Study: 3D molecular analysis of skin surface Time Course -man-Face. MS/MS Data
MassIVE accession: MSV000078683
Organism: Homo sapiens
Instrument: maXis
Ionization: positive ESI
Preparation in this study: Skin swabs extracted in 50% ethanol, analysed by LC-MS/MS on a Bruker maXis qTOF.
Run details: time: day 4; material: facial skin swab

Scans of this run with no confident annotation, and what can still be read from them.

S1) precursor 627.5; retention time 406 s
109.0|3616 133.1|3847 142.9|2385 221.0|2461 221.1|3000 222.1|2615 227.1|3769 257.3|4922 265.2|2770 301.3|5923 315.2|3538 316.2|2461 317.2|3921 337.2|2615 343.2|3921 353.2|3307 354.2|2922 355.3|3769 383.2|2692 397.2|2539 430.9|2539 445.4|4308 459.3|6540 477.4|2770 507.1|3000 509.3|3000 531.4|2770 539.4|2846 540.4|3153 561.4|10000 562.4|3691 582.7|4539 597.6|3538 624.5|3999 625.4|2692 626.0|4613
Tentative composition C34H68NaO8+. Another ion of the same compound would help confirm this.

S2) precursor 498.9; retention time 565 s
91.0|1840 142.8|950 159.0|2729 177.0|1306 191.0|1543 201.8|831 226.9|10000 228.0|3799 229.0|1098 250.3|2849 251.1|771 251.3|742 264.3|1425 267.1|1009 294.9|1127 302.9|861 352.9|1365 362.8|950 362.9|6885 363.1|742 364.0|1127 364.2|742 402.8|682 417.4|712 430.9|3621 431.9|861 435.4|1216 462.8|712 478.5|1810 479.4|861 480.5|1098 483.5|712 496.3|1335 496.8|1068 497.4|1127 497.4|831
Reads as inorganic or metal-containing ion. Confidence 0.65.

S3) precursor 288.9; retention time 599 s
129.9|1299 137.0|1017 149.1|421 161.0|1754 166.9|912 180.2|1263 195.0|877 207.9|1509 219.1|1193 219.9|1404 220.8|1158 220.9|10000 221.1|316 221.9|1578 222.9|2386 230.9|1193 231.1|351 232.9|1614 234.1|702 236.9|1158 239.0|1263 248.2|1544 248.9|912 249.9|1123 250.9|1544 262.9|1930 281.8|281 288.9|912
Reads as inorganic or metal-containing ion. Confidence 0.65.

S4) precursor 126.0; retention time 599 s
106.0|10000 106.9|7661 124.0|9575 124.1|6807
Reads as inorganic or metal-containing ion. Confidence 0.65.
